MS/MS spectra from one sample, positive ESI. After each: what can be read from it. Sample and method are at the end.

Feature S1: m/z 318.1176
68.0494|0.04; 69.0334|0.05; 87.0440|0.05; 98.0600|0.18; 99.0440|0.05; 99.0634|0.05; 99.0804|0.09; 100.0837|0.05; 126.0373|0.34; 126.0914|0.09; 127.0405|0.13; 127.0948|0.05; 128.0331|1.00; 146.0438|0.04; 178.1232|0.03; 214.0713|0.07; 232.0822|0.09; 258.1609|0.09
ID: By mass alone: 126.0914 C7H12NO+, 99.0804 C6H11O+, 98.0600 C5H8NO+, 87.0440 C4H7O2+. Retention 5.4 min.

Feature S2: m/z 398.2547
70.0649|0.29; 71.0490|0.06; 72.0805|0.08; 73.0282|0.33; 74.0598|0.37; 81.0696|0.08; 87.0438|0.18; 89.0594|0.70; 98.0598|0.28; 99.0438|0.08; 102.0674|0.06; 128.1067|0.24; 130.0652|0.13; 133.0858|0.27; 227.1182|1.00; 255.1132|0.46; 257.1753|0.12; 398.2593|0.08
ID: By mass alone: 130.0652 C9H8N+, 89.0594 C4H9O2+, 87.0438 C4H7O2+, 81.0696 C6H9+, 74.0598 C3H8NO+, 73.0282 C3H5O2+, 72.0805 C4H10N+, 71.0490 C4H7O+, 70.0649 C4H8N+. Retention 5.4 min.

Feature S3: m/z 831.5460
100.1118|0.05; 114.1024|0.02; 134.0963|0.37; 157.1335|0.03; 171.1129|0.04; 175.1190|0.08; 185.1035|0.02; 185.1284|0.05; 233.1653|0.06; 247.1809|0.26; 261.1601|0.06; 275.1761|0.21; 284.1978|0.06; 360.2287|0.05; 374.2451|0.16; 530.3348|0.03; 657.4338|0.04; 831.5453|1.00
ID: By mass alone: 171.1129 C8H15N2O2+, 157.1335 C8H17N2O+, 134.0963 C9H12N+, 114.1024 C5H12N3+, 100.1118 C6H14N+. Retention 5.4 min.

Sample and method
Species: Burkholderia
Instrument: Orbitrap ID-X
Extract: XAD resin
Method: Orbitrap ID-X LC-MS/MS
Project: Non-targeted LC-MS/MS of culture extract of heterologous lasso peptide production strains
